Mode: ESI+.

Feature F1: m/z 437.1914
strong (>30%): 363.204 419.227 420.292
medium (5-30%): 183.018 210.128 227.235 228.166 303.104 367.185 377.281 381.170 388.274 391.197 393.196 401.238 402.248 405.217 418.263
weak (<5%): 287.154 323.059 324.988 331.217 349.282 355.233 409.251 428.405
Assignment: Tentative composition C24H30NaO6+. A better scan would help confirm this. Much of the strong signal is not assigned to this ion. Observed at 11.7 min.

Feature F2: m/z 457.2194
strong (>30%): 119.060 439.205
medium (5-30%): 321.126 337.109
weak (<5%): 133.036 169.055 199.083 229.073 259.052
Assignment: Tentative composition C26H33O7+. Another ion of the same compound would help confirm this. Much of the strong signal is not assigned to this ion. Observed at 11.4 min.

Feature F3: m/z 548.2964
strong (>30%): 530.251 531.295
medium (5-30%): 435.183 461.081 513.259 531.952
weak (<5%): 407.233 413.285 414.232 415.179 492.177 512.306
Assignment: Tentative composition C33H42NO6+. A better scan would help confirm this. Observed at 10.7 min.

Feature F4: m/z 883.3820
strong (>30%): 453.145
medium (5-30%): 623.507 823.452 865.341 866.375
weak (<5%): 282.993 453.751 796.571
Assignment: Tentative composition C48H49F2N10O5+. A better scan would help confirm this. Observed at 11.2 min.
Candidates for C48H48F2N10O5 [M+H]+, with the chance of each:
Orforglipron, Cc1cc(-n2nc3c(c2-n2ccn(-c4ccc5c(cnn5C)c4F)c2=O)C(C)N(C(=O)c2cc4cc(C5CCOC(C)(C)C5)ccc4n2C2(c4noc(=O)[nH]4)CC2C)CC3)cc(C)c1F (14%)
something else (86%)

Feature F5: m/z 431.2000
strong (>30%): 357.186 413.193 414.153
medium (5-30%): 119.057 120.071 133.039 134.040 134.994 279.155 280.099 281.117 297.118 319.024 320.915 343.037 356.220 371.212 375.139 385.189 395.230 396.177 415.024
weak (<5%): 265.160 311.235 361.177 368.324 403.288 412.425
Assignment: Tentative composition C22H32NaO7+. A better scan would help confirm this. Observed at 11.6 min.

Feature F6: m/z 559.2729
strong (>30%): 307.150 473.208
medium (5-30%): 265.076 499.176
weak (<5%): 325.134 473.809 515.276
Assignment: Tentative composition C28H39N4O8+. Another ion of the same compound would help confirm this. Observed at 10.4 min.

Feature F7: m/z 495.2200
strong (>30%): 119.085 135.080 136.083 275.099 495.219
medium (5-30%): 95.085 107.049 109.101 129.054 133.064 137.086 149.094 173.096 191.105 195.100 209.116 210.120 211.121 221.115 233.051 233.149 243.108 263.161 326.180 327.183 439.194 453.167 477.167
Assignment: Low-mass fragments fit 119.085 C9H11+, 109.101 C8H13+, 95.085 C7H11+. Observed at 10.3 min.

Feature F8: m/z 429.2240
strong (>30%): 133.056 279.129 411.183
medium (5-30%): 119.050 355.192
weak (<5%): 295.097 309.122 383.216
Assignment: Tentative composition C25H33O6+. A better scan would help confirm this. Much of the strong signal is not assigned to this ion. Observed at 11.5 min.

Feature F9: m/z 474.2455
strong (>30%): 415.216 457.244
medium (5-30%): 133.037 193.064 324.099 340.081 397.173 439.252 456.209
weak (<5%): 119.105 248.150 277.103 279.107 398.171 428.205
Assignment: Tentative composition C26H36NO7+. A better scan would help confirm this. Observed at 11.5 min.

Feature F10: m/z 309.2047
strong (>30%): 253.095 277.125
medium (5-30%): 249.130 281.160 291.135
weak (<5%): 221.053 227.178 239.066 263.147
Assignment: The ion is C18H29O4+. A better scan would help confirm this. Much of the strong signal is not assigned to this ion. Observed at 11.6 min.

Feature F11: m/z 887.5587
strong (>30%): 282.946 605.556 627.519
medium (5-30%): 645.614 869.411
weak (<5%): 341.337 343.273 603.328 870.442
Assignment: Probably PI 38:4, C47H83O13P, as [M+H]+. A better scan would help confirm this. Observed at 11.4 min.

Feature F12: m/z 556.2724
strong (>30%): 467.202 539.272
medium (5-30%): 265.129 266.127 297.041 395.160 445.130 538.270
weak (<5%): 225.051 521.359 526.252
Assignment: Tentative composition C27H42NO11+. Class: Carboxylic acids and derivatives. A better scan would help confirm this. Observed at 11.7 min.

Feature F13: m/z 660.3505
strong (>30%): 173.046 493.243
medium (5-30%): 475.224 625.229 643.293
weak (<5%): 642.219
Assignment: The ion is C39H50NO8+. Class: Benzene and substituted derivatives. A better scan would help confirm this. Observed at 11.6 min.

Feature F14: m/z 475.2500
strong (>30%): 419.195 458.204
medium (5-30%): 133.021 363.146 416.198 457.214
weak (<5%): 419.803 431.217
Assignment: Tentative composition C28H35N4OS+. Much of the strong signal is not assigned to this ion. Observed at 11.5 min.

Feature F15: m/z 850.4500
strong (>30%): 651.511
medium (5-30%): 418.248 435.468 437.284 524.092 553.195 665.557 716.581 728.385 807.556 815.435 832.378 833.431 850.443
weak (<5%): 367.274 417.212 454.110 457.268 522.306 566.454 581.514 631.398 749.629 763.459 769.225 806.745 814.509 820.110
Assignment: Tentative composition C42H69NNaO15+. A better scan would help confirm this. Observed at 10.8 min.

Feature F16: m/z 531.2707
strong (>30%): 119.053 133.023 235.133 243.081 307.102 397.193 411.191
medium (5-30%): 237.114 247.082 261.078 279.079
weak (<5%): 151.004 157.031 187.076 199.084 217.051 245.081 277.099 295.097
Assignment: Tentative composition C33H39O6+. Another ion of the same compound would help confirm this. Much of the strong signal is not assigned to this ion. Observed at 10.6 min.

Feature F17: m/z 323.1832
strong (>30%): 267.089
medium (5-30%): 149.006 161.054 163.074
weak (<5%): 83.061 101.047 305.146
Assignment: Tentative composition C18H27O5+. A better scan would help confirm this. Much of the strong signal is not assigned to this ion. Observed at 10.7 min.

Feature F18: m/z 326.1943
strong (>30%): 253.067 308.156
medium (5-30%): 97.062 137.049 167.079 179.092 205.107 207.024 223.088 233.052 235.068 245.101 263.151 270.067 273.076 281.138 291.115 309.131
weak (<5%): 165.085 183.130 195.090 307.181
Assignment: The ion is C17H28NO5+. A better scan would help confirm this. Much of the strong signal is not assigned to this ion. Observed at 11.4 min.

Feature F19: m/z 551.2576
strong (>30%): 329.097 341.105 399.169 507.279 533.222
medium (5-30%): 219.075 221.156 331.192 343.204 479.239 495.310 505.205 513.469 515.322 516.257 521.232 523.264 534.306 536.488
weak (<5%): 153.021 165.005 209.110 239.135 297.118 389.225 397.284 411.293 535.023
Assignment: Tentative composition C30H40NaO8+. A better scan would help confirm this. Observed at 11.3 min.

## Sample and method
Organism: Homo sapiens
Acquired on: LTQ Orbitrap Velos
Preparation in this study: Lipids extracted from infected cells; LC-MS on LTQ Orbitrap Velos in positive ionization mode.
Material: cells
Method: lipidomics, positive ionization, LTQ Orbitrap Velos
Dose: MOI 5
Time: 0 h post-infection
Treatment: icSARS-CoV delta ORF6 mutant infection
Strain: 2B4
Dataset: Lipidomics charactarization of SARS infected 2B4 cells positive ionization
